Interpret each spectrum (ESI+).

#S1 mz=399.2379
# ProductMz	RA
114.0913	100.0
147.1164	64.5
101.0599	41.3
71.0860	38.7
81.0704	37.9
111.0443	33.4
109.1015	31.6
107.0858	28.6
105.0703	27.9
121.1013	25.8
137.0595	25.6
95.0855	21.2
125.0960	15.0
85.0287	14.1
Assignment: Low-mass fragments fit 125.0960 C8H13O+, 114.0913 C6H12NO+, 111.0443 C6H7O2+, 109.1015 C8H13+, 107.0858 C8H11+, 105.0703 C8H9+, 101.0599 C5H9O2+, 95.0855 C7H11+, 85.0287 C4H5O2+, 81.0704 C6H9+, 71.0860 C5H11+. Eluted at 168 s.

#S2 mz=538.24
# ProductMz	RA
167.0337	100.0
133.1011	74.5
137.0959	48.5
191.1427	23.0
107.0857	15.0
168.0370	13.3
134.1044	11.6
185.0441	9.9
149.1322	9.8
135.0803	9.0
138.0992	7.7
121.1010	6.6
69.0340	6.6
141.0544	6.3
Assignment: Low-mass fragments fit 149.1322 C11H17+, 141.0544 C7H9O3+, 137.0959 C9H13O+, 135.0803 C9H11O+, 107.0857 C8H11+, 69.0340 C4H5O+. Eluted at 169 s.

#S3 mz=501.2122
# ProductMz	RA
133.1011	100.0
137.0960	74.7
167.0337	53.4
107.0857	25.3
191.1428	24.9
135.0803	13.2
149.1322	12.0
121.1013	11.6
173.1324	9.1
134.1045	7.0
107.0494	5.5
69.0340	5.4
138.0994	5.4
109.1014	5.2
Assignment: Low-mass fragments fit 173.1324 C13H17+, 149.1322 C11H17+, 137.0960 C9H13O+, 135.0803 C9H11O+, 109.1014 C8H13+, 107.0857 C8H11+, 107.0494 C7H7O+, 69.0340 C4H5O+. Eluted at 170 s.

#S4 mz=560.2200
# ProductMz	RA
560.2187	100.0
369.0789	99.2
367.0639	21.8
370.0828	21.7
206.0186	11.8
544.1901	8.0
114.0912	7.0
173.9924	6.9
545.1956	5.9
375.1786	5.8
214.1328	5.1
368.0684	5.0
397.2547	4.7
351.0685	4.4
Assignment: C27H36NaO11+; most likely C27H36O11 as [M+Na]+. No structure assigned. What was isolated is the M+1 isotope of that ion. Confidence 0.72. Eluted at 170 s.

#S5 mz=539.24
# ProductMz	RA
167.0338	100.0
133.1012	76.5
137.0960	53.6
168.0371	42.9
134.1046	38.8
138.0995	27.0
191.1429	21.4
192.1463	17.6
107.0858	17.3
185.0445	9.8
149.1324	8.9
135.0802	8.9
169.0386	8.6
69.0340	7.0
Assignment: Tentative composition C27H37O11+. What was isolated is the M+2 isotope of that ion. Confidence 0.85. Eluted at 170 s.

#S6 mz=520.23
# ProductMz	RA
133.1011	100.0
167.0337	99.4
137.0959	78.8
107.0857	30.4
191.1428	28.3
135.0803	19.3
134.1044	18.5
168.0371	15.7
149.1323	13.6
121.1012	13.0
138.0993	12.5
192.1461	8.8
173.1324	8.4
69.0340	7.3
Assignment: Low-mass fragments fit 173.1324 C13H17+, 149.1323 C11H17+, 137.0959 C9H13O+, 135.0803 C9H11O+, 107.0857 C8H11+, 69.0340 C4H5O+. Eluted at 171 s.

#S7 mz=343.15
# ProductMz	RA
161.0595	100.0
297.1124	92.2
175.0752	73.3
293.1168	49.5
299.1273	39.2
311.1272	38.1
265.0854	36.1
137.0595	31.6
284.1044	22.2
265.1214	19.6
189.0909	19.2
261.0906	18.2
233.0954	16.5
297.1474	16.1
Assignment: Unassigned. Eluted at 171 s.

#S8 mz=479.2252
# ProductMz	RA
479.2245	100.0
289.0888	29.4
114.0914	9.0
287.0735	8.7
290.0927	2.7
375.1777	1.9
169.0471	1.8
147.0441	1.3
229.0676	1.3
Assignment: Low-mass fragments fit 114.0914 C6H12NO+. Eluted at 172 s.

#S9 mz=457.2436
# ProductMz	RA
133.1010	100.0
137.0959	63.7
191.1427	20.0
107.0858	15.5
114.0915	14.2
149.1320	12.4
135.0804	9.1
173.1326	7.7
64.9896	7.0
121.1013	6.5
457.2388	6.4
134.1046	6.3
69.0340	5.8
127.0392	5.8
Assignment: Low-mass fragments fit 173.1326 C13H17+, 149.1320 C11H17+, 137.0959 C9H13O+, 135.0804 C9H11O+, 127.0392 C6H7O3+, 114.0915 C6H12NO+, 107.0858 C8H11+, 69.0340 C4H5O+. Eluted at 172 s.

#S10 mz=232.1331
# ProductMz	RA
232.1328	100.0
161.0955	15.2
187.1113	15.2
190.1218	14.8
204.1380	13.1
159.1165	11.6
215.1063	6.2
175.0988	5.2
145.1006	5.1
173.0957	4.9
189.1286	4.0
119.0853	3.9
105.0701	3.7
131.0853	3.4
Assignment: Low-mass fragments fit 159.1165 C12H15+, 131.0853 C10H11+, 119.0853 C9H11+, 105.0701 C8H9+. Eluted at 173 s.

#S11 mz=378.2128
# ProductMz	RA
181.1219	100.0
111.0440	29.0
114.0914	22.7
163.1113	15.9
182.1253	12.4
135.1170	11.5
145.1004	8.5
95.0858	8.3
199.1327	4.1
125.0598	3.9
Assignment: Low-mass fragments fit 114.0914 C6H12NO+, 111.0440 C6H7O2+, 95.0858 C7H11+. Eluted at 175 s.

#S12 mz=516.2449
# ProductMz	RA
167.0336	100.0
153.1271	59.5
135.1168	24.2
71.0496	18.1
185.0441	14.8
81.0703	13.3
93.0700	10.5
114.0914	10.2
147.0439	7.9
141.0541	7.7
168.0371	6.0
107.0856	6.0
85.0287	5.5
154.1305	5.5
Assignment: Low-mass fragments fit 153.1271 C10H17O+, 114.0914 C6H12NO+, 107.0856 C8H11+, 93.0700 C7H9+, 85.0287 C4H5O2+, 81.0703 C6H9+, 71.0496 C4H7O+. Eluted at 177 s.

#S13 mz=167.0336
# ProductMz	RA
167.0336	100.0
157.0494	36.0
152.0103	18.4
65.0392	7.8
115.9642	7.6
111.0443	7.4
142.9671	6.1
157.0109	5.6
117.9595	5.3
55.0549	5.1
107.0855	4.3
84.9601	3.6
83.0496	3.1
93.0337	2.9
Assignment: Low-mass fragments fit 111.0443 C6H7O2+, 93.0337 C6H5O+, 83.0496 C5H7O+, 65.0392 C5H5+. Eluted at 178 s.

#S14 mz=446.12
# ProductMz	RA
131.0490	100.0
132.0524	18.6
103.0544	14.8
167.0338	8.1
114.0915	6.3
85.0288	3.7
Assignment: Low-mass fragments fit 114.0915 C6H12NO+, 103.0544 C8H7+. Eluted at 179 s.

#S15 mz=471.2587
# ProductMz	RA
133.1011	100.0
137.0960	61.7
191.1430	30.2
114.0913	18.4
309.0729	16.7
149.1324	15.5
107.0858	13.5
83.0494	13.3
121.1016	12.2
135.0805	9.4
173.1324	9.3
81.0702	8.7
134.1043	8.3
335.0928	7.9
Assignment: Low-mass fragments fit 173.1324 C13H17+, 149.1324 C11H17+, 137.0960 C9H13O+, 135.0805 C9H11O+, 114.0913 C6H12NO+, 107.0858 C8H11+, 83.0494 C5H7O+, 81.0702 C6H9+. Eluted at 180 s.

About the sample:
Organism: Euphorbiaceae
Instrument: Q-Exactive Plus
Preparation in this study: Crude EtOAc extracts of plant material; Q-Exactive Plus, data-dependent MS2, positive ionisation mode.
Extract: ethyl acetate
Method: Q-Exactive Plus, ddMS2, positive mode
Material: plant crude extract
Setting: New Caledonia
Title: New Caledonian Euphorbiaceae part1
